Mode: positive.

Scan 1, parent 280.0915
1. 104.1070 284 C5H14NO+
2. 130.9732 73
3. 148.1111 131
4. 154.0418 101
5. 155.0859 95
6. 168.0765 87
7. 169.9874 136
8. 173.1000 78
9. 195.1163 92
10. 220.9583 99
11. 221.0175 1000 C5H11NaO6P+
12. 222.0243 83
13. 222.1456 75
14. 250.0566 87
Assignment: [M+Na]+ of C8H20NO6P; best candidate, uncertain: Glycero-3-phosphocholine, C[N+](C)(C)CCOP(=O)([O-])OCC(O)CO. Confidence 0.58. It comes off at 0.3 min.
Candidates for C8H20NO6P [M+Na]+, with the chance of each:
  Glycero-3-phosphocholine, C[N+](C)(C)CCOP(=O)([O-])OCC(O)CO: 0.58
  beta-glycerylphosphocholine, C[N+](C)(C)CCOP(=O)([O-])OC(CO)CO: 0.11
  something else: 0.31

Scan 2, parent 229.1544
1. 113.0312 46
2. 114.0642 229
3. 118.0884 44
4. 124.0735 45
5. 142.0864 959 C7H12NO2+
6. 155.0703 50 C8H11O3+
7. 163.1198 42
8. 170.0544 43
9. 170.0829 84
10. 183.1242 55
11. 198.0850 44
12. 212.0770 60
13. 227.1429 43
14. 229.1544 1000 precursor
Assignment: [M]+ of C11H21N2O3; best candidate, uncertain: Tmap, CC(C(=O)N1CCCC1C(=O)[O-])[N+](C)(C)C. A better scan would help confirm this. Confidence 0.63. It comes off at 0.4 min.
Candidates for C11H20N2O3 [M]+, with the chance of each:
  Tmap, CC(C(=O)N1CCCC1C(=O)[O-])[N+](C)(C)C: 0.63
  something else: 0.37

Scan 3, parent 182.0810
1. 95.0448 283
2. 103.0530 64
3. 107.0487 229 C7H7O+
4. 109.0634 95
5. 113.9675 83
6. 118.0636 120
7. 119.0260 120
8. 119.0503 663
9. 120.0541 79
10. 123.0432 587 C7H7O2+
11. 124.0492 85
12. 136.0759 1000 C8H10NO+
13. 137.0794 143
14. 147.0374 80
Assignment: Ion C9H12NO3+, likely [M+H]+ of C9H11NO3; structure open. A better scan would help confirm this. Confidence 0.84. It comes off at 0.4 min.
Candidates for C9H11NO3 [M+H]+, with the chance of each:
  Tyrosine, NC(Cc1ccc(O)cc1)C(=O)O: 0.25
  o-Tyrosine, NC(Cc1ccccc1O)C(=O)O: 0.06
  3-Hydroxyphenylalanine, NC(Cc1cccc(O)c1)C(=O)O: 0.03
  something else: 0.66

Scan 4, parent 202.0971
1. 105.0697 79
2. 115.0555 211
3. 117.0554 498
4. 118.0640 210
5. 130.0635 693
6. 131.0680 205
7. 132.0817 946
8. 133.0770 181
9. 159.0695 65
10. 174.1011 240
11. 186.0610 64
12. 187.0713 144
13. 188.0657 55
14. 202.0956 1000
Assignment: Fragments with one fitting formula: 105.0697 C8H9+. It comes off at 2.6 min.

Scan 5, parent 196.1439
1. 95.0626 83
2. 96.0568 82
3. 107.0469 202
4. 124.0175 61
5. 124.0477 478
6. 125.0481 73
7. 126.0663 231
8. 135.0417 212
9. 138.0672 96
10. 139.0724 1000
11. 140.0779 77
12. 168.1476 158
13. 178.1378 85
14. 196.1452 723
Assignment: Best ion formula, uncertain: C10H18N3O+. A better scan would help confirm this. Much of the strong signal is not assigned to this ion. It comes off at 3.4 min.

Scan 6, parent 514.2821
1. 126.0212 268 C2H8NO3S+
2. 185.1307 138
3. 208.0604 137 C10H10NO4+
4. 211.1437 149
5. 227.1451 408 C13H23OS+
6. 235.1485 191 C18H19+
7. 243.1399 123 C13H23O2S+
8. 253.1534 279
9. 317.2256 362 C24H29+
10. 335.2359 1000 C24H31O+
11. 336.2421 268
12. 353.2431 497
13. 460.2494 262 C26H38NO4S+
14. 478.2478 187
Assignment: [M+H]+ of C26H43NO7S; best candidate, uncertain: 7-oxo-taurodeoxycholate, CC(CCC(=O)NCCS(=O)(=O)O)C1CCC2C3C(=O)CC4CC(O)CCC4(C)C3CC(O)C12C. Likely class: Steroids and steroid derivatives. Confidence 0.66. It comes off at 4.0 min.
Candidates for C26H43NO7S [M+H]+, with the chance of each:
  7-oxo-taurodeoxycholate, CC(CCC(=O)NCCS(=O)(=O)O)C1CCC2C3C(=O)CC4CC(O)CCC4(C)C3CC(O)C12C: 0.66
  something else: 0.34

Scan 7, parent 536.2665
1. 126.0936 74
2. 148.0042 1000 C2H7NNaO3S+
3. 233.0699 70
4. 336.9917 59
5. 393.2013 65
6. 393.2436 143
7. 394.2156 60
8. 411.2502 611 C24H36NaO4+
9. 412.2539 131
10. 413.2511 74
11. 500.2470 273
12. 518.1861 64
13. 518.2530 183 C26H41NNaO6S+
14. 519.2692 75
Assignment: Likely CC(CCC(=O)NCCS(=O)(=O)O)C1CCC2C3C(O)CC4CC(=O)CCC4(C)C3CC(O)C12C or a close isomer (C26H43NO7S, [M+Na]+). Confidence 0.75. It comes off at 4.0 min.
Candidates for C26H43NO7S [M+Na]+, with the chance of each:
  CC(CCC(=O)NCCS(=O)(=O)O)C1CCC2C3C(O)CC4CC(=O)CCC4(C)C3CC(O)C12C: 0.28
  something else: 0.72

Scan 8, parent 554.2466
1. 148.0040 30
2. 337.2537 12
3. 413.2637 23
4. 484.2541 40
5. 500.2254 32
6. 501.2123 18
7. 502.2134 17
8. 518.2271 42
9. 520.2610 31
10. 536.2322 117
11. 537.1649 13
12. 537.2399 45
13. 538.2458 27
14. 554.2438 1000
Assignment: Mass differences fit H2S to 520.2610, 2 H2O to 518.2271. It comes off at 4.3 min.

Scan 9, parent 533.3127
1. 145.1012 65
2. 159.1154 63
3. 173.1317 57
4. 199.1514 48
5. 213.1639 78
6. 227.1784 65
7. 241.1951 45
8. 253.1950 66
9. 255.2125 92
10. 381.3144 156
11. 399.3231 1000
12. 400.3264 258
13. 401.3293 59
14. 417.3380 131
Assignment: Ion formula C27H49O8S+; adduct and structure open. Much of the strong signal is not assigned to this ion. It comes off at 4.8 min.

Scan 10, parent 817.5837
1. 337.2487 36
2. 355.2628 1000 C24H35O2+
3. 356.2626 237
4. 357.2712 44
5. 373.2696 474
6. 374.2767 136
7. 407.2375 48 C30H31O+
Assignment: Ion formula C48H81O10+; adduct and structure open. A better scan would help confirm this. Confidence 0.96. It comes off at 5.0 min.
Candidates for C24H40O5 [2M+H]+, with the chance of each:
  cholic acid, CC(CCC(=O)O)C1CCC2C3C(O)CC4CC(O)CCC4(C)C3CC(O)C12C: 0.30
  avicholic acid, CC(CCC(=O)O)C1C(O)CC2C3C(O)CC4CC(O)CCC4(C)C3CCC21C: 0.05
  1,3,12-Trihydroxycholan-24-oic acid, CC(CCC(=O)O)C1CCC2C3CCC4CC(O)CC(O)C4(C)C3CC(O)C12C: 0.04
  Cygnocholic acid, CC(CCC(=O)O)C1CC(O)C2C3C(O)CC4CC(O)CCC4(C)C3CCC12C: 0.04
  6a,12a-Dihydroxylithocholic acid, CC(CCC(=O)O)C1CCC2C3CC(O)C4CC(O)CCC4(C)C3CC(O)C12C: 0.03
  something else: 0.54

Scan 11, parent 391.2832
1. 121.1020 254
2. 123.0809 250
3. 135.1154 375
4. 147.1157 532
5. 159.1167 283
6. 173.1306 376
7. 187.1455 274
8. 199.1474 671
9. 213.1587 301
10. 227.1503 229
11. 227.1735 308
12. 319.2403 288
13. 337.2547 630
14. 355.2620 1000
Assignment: [M+H-H2O]+ of C24H40O5: cholic acid, CC(CCC(=O)O)C1CCC2C3C(O)CC4CC(O)CCC4(C)C3CC(O)C12C, or an isomer much like it. It comes off at 5.3 min.

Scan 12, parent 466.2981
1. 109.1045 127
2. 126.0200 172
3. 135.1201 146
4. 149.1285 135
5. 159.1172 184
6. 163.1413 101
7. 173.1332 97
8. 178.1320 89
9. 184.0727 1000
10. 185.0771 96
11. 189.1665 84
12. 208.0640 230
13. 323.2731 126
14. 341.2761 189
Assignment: Fragments with one fitting formula: 173.1332 C13H17+, 159.1172 C12H15+. It comes off at 5.3 min.

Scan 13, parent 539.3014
1. 105.0735 50 C5H13S+
2. 124.9982 76
3. 184.0760 86
4. 215.1790 51 C16H23+
5. 241.2002 53
6. 347.2516 84
7. 441.3360 276 C27H46NaO3+
8. 442.3369 127
9. 459.2584 109
10. 459.3427 1000 C27H48NaO4+
11. 460.2818 73
12. 460.3446 333
13. 461.3506 91
14. 477.3624 111
Assignment: Ion C27H48NaO7S+, likely [M+Na]+ of C27H48O7S; structure open. Confidence 0.82. It comes off at 5.4 min.

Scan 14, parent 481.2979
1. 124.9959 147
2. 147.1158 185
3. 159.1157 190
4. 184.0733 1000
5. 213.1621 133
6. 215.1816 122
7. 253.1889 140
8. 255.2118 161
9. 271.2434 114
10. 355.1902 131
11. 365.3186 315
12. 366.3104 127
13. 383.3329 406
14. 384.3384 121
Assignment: Fragments with one fitting formula: 147.1158 C11H15+. It comes off at 5.4 min.

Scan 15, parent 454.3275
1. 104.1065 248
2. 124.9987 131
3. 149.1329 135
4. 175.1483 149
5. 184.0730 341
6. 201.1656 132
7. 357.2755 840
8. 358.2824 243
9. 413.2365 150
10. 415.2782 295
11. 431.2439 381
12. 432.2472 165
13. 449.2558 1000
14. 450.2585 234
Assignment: Best ion formula, uncertain: C22H49NO6P+. A better scan would help confirm this. Much of the strong signal is not assigned to this ion. It comes off at 5.5 min.

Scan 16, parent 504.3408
1. 104.1068 304 C5H14NO+
2. 146.9812 113 C2H5NaO4P+
3. 184.0777 39
4. 445.2688 1000 C21H43NaO6P+
5. 446.2650 210 C20H42NNaO6P+
6. 447.2845 47 C21H45NaO6P+
Assignment: A weak lead: LPC O-16:0, C24H52NO6P, [M+Na]+. Confidence 0.60. It comes off at 6.0 min.

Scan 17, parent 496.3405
1. 98.0952 56
2. 104.1028 175
3. 116.1057 87
4. 117.1121 32
5. 124.9432 36
6. 125.0017 85
7. 140.0658 77
8. 184.0744 1000 C12H10NO+
9. 185.0777 127
10. 198.9738 46
11. 211.1487 38
12. 216.9852 41
13. 313.2770 95
14. 494.3574 47
Assignment: Ion formula C24H51NO7P+; adduct and structure open. A better scan would help confirm this. Confidence 0.90. It comes off at 6.0 min.

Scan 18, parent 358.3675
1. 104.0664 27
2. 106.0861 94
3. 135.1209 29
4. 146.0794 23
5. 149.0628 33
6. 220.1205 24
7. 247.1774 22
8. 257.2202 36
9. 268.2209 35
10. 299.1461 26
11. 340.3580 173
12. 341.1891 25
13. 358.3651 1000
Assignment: Ion formula C22H48NO2+; adduct and structure open. It comes off at 6.1 min.

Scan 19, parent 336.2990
1. 124.0482 17
2. 126.0646 104
3. 139.0737 96 C6H9N3O+•
4. 140.0785 10
5. 141.0828 21
6. 152.0844 9
7. 207.0972 10
8. 224.1710 11
9. 264.2664 9 C18H34N+
10. 266.2825 43 C18H36N+
11. 267.2879 25
12. 303.2332 9
13. 308.3039 43 C19H38N3+
14. 336.2980 1000 precursor
Assignment: Best ion formula, uncertain: C20H38N3O+. A better scan would help confirm this. Confidence 0.70. It comes off at 6.1 min.

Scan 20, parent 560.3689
1. 104.1075 345 C5H14NO+
2. 184.0769 61
3. 365.2047 41 C15H35NaO6P+
4. 457.2342 45
5. 457.2632 48
6. 459.2567 39
7. 501.1411 51
8. 501.2954 1000 C24H47NaO7P+
9. 502.2905 215 C23H46NNaO7P+
10. 503.2988 36
Assignment: A weak lead: LPC 19:0, C27H56NO7P, [M+Na]+. Confidence 0.54. It comes off at 6.1 min.

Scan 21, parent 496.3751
1. 98.9900 36
2. 104.1073 379 C5H14NO+
3. 112.0454 41
4. 124.9991 207 C2H6O4P+
5. 143.0703 39
6. 181.0225 118
7. 184.0729 1000 C5H15NO4P+
8. 185.0794 55
9. 222.0533 40
10. 240.0983 129 C8H19NO5P+
11. 334.2448 46
12. 336.0482 37
13. 494.3676 86
14. 496.3825 161
Assignment: Likely the lipid LPC O-17:0 (C25H54NO6P, [M+H]+). Confidence 0.73. It comes off at 6.2 min.

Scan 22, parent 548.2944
1. 104.1069 204 C5H14NO+
2. 125.0009 92
3. 184.0733 1000
4. 195.0037 416
5. 207.9975 175 C3H8NNaO6P+
6. 282.0368 64
7. 341.2582 125
8. 341.3025 226 C21H41O3+
9. 342.2632 60
10. 369.3309 85
11. 443.2498 115
12. 461.2628 310
13. 462.2540 74
14. 462.2720 89
Assignment: Best ion formula, uncertain: C24H48NNaO9P+. Confidence 0.58. It comes off at 6.5 min.

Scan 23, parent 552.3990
1. 104.1075 216 C5H14NO+
2. 184.0737 1000 C5H15NO4P+
3. 185.0743 52
4. 198.9709 46
Assignment: Likely the lipid LPC 20:0 or its isomer PC O-20:0 (C28H58NO7P, [M+H]+). A better scan would help confirm this. Confidence 0.77. It comes off at 6.6 min.

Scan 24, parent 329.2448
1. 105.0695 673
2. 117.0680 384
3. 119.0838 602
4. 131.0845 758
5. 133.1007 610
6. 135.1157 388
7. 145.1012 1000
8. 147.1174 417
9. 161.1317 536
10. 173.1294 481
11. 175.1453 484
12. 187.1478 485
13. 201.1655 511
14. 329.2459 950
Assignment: Ion formula C22H33O2+; adduct and structure open. It comes off at 7.1 min.

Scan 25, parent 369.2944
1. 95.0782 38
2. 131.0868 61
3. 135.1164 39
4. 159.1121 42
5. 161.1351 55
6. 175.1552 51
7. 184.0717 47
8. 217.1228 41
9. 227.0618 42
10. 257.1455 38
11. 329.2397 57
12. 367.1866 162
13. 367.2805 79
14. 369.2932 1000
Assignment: Likely siloxane background ion. A better scan would help confirm this. Confidence 0.83. It comes off at 7.2 min.

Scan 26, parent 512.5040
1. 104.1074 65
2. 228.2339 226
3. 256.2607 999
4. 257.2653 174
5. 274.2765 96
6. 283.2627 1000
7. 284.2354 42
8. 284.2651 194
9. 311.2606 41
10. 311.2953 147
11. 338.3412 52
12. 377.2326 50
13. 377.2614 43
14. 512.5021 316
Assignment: Ion formula C32H66NO3+; adduct and structure open. A better scan would help confirm this. It comes off at 7.6 min.

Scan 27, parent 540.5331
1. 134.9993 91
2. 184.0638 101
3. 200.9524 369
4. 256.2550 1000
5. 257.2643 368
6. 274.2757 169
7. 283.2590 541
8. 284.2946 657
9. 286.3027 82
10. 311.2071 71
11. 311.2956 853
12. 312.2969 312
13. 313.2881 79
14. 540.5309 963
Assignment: Best ion formula, uncertain: C34H70NO3+. Much of the strong signal is not assigned to this ion. It comes off at 7.8 min.

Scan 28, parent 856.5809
1. 146.9786 122
2. 174.9502 51
3. 184.0731 1000 C5H15NO4P+
4. 185.0737 65
5. 310.9311 49
6. 653.6052 37
7. 670.5872 45
8. 673.5200 99
9. 674.4813 41
10. 674.5355 59
11. 677.5800 37
12. 797.4195 44
13. 797.5001 104
14. 798.5213 42
Assignment: Best ion formula, uncertain: C50H83NO8P+. Confidence 0.76. It comes off at 8.1 min.

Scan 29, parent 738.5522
1. 146.9852 109
2. 158.9604 56
3. 161.1281 63 C7H17N2O2+
4. 184.0735 757 C5H15NO4P+
5. 185.0703 60 C11H9N2O+
6. 200.9516 209
7. 226.9510 111
8. 326.9133 67
9. 465.1922 81
10. 558.4966 281
11. 559.4855 86
12. 682.4550 124
13. 736.6027 54
14. 738.5515 1000 precursor
Assignment: Best ion formula, uncertain: C41H77N3O6P+. Confidence 0.66. It comes off at 8.5 min.

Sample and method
Source given for the study: animalia
Mass spectrometer: maXis
Preparation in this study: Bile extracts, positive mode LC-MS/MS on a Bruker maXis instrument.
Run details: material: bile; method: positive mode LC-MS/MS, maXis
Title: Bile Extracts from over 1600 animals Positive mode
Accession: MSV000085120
